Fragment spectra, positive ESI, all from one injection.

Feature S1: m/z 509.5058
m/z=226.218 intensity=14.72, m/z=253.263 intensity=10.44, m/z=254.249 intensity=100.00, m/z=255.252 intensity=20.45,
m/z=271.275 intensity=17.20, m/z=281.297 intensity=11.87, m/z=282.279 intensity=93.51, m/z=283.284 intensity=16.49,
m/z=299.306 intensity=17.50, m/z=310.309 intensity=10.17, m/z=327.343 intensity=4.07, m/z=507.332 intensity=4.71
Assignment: Tentatively N-[2-(tetradecanoylamino)ethyl]hexadecanamide, CCCCCCCCCCCCCCCC(=O)NCCNC(=O)CCCCCCCCCCCCC or a related isomer (C32H64N2O2, [M+H]+). Retention 10.7 min.
Peak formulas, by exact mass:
  m/z 254.249 C16H32NO+
  m/z 271.275 C16H35N2O+
  m/z 282.279 C18H36NO+
  m/z 299.306 C18H39N2O+
Ranked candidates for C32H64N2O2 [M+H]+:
  N-[2-(tetradecanoylamino)ethyl]hexadecanamide, CCCCCCCCCCCCCCCC(=O)NCCNC(=O)CCCCCCCCCCCCC, p=0.50
  not listed, p=0.50

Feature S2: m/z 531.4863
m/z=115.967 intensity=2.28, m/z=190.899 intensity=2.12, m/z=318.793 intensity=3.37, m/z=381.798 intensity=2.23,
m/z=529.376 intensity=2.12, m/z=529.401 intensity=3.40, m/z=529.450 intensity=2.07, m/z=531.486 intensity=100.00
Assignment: Composition C32H64N2NaO2+; not identified further. Another ion of the same compound would help confirm this. Retention 10.7 min.

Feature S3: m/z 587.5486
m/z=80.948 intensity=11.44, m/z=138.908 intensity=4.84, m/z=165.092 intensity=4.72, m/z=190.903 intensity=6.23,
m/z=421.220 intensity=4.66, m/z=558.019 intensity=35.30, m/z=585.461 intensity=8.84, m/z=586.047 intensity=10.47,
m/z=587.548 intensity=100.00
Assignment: Likely inorganic or metal-containing ion. This scan alone may not settle the call. Retention 11.0 min.

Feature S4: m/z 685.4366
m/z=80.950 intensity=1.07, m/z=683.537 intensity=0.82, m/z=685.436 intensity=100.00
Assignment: Composition C42H63NaO4P+; not identified further. Another ion of the same compound would help confirm this. Retention 11.3 min.

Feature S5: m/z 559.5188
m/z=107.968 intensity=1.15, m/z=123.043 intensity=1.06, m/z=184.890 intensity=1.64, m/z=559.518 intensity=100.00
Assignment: Composition C34H68N2NaO2+; not identified further. Another ion of the same compound would help confirm this. Retention 11.5 min.

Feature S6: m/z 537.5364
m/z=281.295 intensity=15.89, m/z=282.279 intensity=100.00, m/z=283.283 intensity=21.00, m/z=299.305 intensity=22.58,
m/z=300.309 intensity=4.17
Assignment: Tentatively N-[2-(hexadecanoylamino)ethyl]hexadecanamide, CCCCCCCCCCCCCCCC(=O)NCCNC(=O)CCCCCCCCCCCCCCC or a related isomer (C34H68N2O2, [M+H]+). Likely class: Fatty Acyls. Retention 11.5 min.
Peak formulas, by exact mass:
  m/z 281.295 C18H37N2+
  m/z 282.279 C18H36NO+
  m/z 299.305 C18H39N2O+
Ranked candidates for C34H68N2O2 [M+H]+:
  N-[2-(hexadecanoylamino)ethyl]hexadecanamide, CCCCCCCCCCCCCCCC(=O)NCCNC(=O)CCCCCCCCCCCCCCC, p=0.68
  not listed, p=0.32

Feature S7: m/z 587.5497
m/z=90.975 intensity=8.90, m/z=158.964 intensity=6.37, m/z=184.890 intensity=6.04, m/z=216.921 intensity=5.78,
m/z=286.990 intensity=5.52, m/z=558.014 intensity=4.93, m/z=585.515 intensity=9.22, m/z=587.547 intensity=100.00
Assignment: Likely inorganic or metal-containing ion. Retention 11.7 min.

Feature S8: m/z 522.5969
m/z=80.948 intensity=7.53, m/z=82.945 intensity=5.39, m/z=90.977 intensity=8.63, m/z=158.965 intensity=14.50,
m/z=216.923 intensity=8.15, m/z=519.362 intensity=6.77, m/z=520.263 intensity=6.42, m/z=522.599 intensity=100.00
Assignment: Likely inorganic or metal-containing ion. Retention 11.9 min.

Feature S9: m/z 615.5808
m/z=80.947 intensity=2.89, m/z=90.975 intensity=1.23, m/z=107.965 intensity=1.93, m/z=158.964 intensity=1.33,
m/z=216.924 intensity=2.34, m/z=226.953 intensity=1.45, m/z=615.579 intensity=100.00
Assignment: Composition C38H76N2NaO2+; not identified further. Another ion of the same compound would help confirm this. Retention 11.9 min.

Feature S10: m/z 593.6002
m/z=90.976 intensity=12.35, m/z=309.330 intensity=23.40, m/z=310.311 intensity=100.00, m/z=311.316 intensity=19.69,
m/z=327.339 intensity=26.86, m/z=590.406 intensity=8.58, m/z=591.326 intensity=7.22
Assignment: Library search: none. Tentative formulas, best first: C38H77N2O2+ 0.21. Retention 12.0 min.

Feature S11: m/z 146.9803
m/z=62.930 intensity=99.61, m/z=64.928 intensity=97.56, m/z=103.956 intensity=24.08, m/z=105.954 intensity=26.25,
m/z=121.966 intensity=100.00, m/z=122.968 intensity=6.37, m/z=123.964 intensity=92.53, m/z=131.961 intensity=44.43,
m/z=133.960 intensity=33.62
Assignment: Likely inorganic or metal-containing ion. Retention 12.1 min.

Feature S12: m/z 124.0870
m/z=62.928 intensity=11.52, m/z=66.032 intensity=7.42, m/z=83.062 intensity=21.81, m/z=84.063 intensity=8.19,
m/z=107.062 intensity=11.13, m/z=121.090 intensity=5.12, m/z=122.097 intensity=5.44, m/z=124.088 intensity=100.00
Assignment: Composition C6H10N3+; not identified further. This scan alone may not settle the call. Retention 12.2 min.

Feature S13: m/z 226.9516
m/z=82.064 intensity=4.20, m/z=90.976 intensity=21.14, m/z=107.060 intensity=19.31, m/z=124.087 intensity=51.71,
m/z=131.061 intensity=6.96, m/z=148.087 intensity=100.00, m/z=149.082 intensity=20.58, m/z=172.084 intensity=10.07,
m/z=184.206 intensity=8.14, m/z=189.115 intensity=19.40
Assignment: Likely inorganic or metal-containing ion. This scan alone may not settle the call. Retention 12.2 min.

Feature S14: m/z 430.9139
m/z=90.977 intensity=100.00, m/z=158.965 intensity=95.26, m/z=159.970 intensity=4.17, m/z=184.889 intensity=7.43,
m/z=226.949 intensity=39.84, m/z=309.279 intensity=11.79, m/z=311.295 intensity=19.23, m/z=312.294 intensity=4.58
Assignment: Likely salt cluster ion: C6H6O12Na7+. Retention 12.2 min.

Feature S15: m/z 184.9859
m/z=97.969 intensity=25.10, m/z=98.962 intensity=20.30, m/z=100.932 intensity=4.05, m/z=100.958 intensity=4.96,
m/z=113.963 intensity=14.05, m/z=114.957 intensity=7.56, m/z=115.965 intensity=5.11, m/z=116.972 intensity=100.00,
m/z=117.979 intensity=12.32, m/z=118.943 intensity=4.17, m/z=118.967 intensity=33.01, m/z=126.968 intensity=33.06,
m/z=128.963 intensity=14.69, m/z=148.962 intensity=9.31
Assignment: Likely inorganic or metal-containing ion. Retention 12.3 min.

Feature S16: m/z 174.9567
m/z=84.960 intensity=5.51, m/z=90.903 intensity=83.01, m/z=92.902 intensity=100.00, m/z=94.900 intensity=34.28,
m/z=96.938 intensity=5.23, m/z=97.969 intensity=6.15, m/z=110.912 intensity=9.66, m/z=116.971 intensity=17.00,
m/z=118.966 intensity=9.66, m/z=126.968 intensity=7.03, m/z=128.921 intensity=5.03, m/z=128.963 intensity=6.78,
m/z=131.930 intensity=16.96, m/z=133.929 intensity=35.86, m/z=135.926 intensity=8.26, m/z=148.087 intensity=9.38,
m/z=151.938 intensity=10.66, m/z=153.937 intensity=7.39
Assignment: Likely inorganic or metal-containing ion. Retention 12.3 min.

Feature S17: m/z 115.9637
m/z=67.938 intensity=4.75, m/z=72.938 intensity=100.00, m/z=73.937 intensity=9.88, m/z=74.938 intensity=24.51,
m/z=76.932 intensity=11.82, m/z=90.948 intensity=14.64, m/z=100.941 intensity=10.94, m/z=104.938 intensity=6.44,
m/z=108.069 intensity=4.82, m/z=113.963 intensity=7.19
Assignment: Likely inorganic or metal-containing ion. Retention 12.3 min.

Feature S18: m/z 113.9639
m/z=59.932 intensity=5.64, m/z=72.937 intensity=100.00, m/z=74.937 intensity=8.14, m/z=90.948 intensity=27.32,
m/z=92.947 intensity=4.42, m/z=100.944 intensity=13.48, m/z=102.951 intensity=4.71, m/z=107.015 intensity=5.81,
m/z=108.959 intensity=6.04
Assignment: Likely inorganic or metal-containing ion. Retention 12.3 min.

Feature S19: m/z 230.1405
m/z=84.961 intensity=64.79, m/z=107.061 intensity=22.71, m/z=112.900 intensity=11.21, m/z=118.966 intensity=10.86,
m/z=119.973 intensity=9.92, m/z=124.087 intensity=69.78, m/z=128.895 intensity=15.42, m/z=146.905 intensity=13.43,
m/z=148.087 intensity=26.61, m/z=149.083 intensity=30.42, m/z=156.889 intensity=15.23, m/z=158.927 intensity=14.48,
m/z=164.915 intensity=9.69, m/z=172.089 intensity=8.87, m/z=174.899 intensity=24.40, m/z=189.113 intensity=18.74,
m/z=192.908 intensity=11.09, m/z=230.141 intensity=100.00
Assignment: Ion formula probably C12H16N5+. This scan alone may not settle the call. Retention 12.3 min.

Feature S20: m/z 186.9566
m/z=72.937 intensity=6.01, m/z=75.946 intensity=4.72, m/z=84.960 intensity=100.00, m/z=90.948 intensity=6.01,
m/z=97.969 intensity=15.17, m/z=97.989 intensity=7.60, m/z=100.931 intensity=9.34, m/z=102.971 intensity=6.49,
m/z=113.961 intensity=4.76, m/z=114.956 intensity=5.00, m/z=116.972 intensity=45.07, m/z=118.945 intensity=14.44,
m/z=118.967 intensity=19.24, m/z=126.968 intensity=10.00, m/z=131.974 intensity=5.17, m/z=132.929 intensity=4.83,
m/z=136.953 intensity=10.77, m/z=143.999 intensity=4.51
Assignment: Likely inorganic or metal-containing ion. Retention 12.4 min.

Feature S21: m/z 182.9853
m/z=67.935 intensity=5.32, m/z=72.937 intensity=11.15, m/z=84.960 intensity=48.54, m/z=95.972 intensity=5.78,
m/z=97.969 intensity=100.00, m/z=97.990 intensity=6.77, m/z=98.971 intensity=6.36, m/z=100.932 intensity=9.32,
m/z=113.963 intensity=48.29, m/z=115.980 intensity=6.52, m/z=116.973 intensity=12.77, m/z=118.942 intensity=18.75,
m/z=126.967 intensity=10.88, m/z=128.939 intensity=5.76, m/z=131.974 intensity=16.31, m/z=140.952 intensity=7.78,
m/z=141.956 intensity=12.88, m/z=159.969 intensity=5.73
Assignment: Likely inorganic or metal-containing ion. Retention 12.4 min.

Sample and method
Organism: Acinonyx jubatus
MS platform: maXis
Method: C18 UHPLC, maXis Q-TOF, positive mode
Treatment: beef-only diet
Extract: 50% methanol
Material: feces
Study: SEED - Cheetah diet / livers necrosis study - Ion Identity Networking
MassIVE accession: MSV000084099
